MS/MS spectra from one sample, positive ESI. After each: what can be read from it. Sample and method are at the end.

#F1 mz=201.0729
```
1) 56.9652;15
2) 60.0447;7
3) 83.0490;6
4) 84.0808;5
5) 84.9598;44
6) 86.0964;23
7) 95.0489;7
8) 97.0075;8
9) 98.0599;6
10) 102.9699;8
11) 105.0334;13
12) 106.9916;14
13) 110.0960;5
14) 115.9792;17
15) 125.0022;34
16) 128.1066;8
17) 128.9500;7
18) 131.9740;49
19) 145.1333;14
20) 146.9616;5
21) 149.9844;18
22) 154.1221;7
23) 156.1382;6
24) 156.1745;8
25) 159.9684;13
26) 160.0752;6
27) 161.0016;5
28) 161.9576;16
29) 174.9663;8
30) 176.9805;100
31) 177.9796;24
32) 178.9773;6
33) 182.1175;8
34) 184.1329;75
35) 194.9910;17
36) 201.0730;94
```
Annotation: Low-mass fragments fit 98.0599 C5H8NO+. Formula: undetermined. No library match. RT = 4.2 min

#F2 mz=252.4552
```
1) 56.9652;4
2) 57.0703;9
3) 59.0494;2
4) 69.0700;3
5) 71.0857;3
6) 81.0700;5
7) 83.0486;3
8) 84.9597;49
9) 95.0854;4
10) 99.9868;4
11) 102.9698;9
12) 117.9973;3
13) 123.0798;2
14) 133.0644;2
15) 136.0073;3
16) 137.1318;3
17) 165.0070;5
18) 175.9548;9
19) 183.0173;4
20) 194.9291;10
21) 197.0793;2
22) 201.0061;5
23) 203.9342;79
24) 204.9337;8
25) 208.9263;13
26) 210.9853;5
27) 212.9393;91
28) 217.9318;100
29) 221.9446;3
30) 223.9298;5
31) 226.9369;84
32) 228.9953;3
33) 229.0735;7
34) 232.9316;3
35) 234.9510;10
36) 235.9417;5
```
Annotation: Likely inorganic or metal-containing ion. RT = 4.7 min

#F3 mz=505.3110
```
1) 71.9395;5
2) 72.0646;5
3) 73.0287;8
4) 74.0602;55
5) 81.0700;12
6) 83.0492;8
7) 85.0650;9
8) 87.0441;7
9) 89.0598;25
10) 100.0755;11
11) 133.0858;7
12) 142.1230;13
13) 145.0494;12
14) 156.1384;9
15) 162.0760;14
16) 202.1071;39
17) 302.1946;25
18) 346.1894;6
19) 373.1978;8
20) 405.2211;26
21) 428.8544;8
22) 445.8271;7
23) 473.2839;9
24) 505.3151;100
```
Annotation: Precursor loses CH4O to 473.2839. Low-mass fragments fit 162.0760 C6H12NO4+, 156.1384 C9H18NO+, 145.0494 C6H9O4+, 142.1230 C8H16NO+, 133.0858 C6H13O3+, 100.0755 C5H10NO+, 89.0598 C4H9O2+, 87.0441 C4H7O2+, 85.0650 C5H9O+, 83.0492 C5H7O+, 81.0700 C6H9+, 74.0602 C3H8NO+, 73.0287 C3H5O2+. Commonly read as 89.0598 (polyethylene glycol unit), though other structures fit. Formula: undetermined. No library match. RT = 3.8 min

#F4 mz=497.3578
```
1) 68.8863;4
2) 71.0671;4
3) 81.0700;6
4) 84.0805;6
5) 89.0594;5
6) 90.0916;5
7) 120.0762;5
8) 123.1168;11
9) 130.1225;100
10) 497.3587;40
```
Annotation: Best ion formula, uncertain: C27H49N2O6+. Another ion of the same compound would help confirm this. RT = 4.1 min.
Peak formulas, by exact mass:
  m/z 497.3587 C27H49N2O6+ (precursor)
  m/z 130.1225 C7H16NO+
  m/z 123.1168 C9H15+
  m/z 90.0916 C4H12NO+
  m/z 84.0805 C5H10N+
  m/z 81.0700 C6H9+

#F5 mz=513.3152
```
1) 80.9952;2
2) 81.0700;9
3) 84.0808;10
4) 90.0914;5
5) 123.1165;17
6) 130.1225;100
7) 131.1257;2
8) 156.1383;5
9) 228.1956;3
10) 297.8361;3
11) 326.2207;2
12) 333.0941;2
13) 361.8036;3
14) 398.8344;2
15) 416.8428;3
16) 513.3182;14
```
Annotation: Low-mass fragments fit 156.1383 C9H18NO+, 130.1225 C7H16NO+, 123.1165 C9H15+, 84.0808 C5H10N+, 81.0700 C6H9+. Candidate ion formulas, none certain: C26H45N2O8+ (score 0.10, explains 72%). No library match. RT = 4.5 min

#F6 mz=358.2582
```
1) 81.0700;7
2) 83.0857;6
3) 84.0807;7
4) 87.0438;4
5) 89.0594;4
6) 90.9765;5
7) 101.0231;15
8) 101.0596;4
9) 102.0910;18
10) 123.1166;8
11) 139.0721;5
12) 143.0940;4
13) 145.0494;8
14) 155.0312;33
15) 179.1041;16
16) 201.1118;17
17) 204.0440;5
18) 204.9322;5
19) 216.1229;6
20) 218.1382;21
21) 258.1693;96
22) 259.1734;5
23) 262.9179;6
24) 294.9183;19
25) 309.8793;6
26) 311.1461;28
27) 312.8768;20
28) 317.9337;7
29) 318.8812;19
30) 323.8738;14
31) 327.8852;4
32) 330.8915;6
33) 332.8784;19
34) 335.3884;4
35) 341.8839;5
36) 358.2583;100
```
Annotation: Ion C19H36NO5+, likely [M+H]+ of C19H35NO5; structure open. RT = 3.5 min

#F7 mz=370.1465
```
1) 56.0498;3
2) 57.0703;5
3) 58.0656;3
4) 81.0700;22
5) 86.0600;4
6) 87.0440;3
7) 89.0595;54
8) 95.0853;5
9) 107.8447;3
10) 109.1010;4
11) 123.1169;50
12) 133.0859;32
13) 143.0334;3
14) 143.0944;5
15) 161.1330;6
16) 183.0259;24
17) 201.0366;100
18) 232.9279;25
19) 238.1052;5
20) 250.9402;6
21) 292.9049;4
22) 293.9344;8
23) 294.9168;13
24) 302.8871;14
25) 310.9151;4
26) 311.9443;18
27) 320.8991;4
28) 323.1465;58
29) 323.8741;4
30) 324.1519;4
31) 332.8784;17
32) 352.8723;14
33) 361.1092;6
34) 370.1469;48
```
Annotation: Low-mass fragments fit 133.0859 C6H13O3+, 123.1169 C9H15+, 95.0853 C7H11+, 89.0595 C4H9O2+, 81.0700 C6H9+. Commonly read as 133.0859 (polyethylene glycol unit), 89.0595 (polyethylene glycol unit), though other structures fit. Candidate ion formulas, none certain: C15H25NNaO8+ (score 0.14, explains 61%). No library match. RT = 4.4 min

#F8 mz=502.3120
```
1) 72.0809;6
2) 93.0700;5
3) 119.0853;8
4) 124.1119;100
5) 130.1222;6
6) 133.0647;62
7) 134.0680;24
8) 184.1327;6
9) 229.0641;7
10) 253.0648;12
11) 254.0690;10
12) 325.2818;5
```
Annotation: Low-mass fragments fit 130.1222 C7H16NO+, 124.1119 C8H14N+, 119.0853 C9H11+, 93.0700 C7H9+, 72.0809 C4H10N+. Candidate ion formulas, none certain: C24H44N3O8+ (score 0.29, explains 95%). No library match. RT = 5.2 min

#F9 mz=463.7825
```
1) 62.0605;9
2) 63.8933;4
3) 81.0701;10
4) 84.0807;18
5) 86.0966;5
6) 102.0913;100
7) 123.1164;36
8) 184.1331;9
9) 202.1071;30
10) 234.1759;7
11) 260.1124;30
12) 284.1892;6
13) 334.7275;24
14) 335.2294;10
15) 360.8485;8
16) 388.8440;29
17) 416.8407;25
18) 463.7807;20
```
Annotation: Low-mass fragments fit 123.1164 C9H15+, 102.0913 C5H12NO+, 86.0966 C5H12N+, 84.0807 C5H10N+, 81.0701 C6H9+. Commonly read as 84.0807 (lysine or pipecolate immonium), though other structures fit. Formula: undetermined. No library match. RT = 4.3 min

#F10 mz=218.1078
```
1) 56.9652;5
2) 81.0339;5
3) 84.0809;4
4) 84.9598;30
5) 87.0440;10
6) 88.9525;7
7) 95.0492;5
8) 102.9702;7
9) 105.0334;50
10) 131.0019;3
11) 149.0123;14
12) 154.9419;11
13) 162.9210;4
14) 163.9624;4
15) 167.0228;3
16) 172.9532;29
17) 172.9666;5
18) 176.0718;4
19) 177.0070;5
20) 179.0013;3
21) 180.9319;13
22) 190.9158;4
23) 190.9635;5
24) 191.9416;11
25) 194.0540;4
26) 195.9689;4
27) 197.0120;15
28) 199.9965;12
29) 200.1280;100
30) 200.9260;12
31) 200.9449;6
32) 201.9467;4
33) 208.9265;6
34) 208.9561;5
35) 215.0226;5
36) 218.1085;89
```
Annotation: Formula: undetermined. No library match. RT = 4.7 min

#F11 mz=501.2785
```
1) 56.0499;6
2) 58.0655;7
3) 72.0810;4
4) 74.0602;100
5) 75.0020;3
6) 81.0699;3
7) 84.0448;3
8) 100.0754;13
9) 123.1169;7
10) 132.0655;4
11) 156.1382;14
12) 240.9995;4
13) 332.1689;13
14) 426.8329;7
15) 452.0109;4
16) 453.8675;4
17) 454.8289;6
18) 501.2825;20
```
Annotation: Low-mass fragments fit 156.1382 C9H18NO+, 123.1169 C9H15+, 100.0754 C5H10NO+, 74.0602 C3H8NO+, 58.0655 C3H8N+, 56.0499 C3H6N+. Formula: undetermined. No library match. RT = 5.1 min

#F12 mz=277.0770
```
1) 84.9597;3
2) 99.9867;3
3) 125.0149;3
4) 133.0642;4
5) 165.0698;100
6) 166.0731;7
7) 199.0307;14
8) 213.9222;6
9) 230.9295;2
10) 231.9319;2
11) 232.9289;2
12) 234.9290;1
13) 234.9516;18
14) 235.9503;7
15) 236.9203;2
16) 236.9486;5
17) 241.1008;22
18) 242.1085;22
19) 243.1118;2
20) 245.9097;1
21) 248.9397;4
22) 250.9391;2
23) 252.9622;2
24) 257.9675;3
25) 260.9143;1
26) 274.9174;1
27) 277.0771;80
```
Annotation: Best ion formula, uncertain: C19H14Cl+. A better scan would help confirm this. RT = 4.8 min.
Peak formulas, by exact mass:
  m/z 277.0771 C19H14Cl+ (precursor)
  m/z 242.1085 C19H14+•
  m/z 241.1008 C19H13+ (loss of HCl)
  m/z 199.0307 C13H8Cl+ (loss of C6H6)
  m/z 165.0698 C13H9+ (loss of C6H5Cl)
Candidates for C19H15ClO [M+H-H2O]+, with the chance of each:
  0.42 (2-Chlorophenyl)diphenylmethanol, OC(c1ccccc1)(c1ccccc1)c1ccccc1Cl
  0.58 something else

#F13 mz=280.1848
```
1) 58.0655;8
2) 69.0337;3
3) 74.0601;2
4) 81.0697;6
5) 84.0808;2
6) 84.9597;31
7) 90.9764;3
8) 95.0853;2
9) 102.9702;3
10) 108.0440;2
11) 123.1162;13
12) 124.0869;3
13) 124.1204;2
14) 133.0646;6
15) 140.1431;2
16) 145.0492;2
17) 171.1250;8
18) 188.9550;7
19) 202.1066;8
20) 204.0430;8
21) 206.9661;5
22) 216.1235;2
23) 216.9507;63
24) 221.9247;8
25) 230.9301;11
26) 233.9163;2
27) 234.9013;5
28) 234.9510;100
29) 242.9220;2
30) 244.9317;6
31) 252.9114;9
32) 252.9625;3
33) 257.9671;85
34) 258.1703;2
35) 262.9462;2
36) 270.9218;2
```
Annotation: Low-mass fragments fit 123.1162 C9H15+, 81.0697 C6H9+, 58.0655 C3H8N+. Formula: undetermined. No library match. RT = 5.4 min

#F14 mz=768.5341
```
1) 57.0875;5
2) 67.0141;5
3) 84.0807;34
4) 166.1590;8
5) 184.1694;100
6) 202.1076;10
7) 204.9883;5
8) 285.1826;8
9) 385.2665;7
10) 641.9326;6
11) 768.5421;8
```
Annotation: Low-mass fragments fit 166.1590 C11H20N+, 84.0807 C5H10N+. Commonly read as 84.0807 (lysine or pipecolate immonium), though other structures fit. Formula: undetermined. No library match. RT = 3.9 min

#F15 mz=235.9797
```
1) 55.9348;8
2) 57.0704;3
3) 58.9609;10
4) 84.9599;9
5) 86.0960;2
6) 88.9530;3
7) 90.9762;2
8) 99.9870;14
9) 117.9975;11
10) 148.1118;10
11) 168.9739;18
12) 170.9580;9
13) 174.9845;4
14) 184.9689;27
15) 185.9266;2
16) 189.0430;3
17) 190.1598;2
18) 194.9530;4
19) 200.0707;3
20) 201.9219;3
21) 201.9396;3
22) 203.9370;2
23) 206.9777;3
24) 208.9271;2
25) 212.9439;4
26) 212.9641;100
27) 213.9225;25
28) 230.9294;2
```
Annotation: Likely inorganic or metal-containing ion. RT = 4.8 min

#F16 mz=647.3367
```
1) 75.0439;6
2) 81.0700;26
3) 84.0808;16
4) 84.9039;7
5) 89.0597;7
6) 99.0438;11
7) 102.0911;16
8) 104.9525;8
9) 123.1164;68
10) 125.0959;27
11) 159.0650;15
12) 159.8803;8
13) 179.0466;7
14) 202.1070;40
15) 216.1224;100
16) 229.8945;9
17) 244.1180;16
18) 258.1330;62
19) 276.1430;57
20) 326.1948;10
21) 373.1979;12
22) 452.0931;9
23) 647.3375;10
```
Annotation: Low-mass fragments fit 159.0650 C7H11O4+, 125.0959 C8H13O+, 123.1164 C9H15+, 102.0911 C5H12NO+, 99.0438 C5H7O2+, 89.0597 C4H9O2+, 84.0808 C5H10N+, 81.0700 C6H9+, 75.0439 C3H7O2+. Commonly read as 84.0808 (lysine or pipecolate immonium), though other structures fit. Formula: undetermined. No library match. RT = 4.0 min

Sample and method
Acquired on: Q Exactive
Study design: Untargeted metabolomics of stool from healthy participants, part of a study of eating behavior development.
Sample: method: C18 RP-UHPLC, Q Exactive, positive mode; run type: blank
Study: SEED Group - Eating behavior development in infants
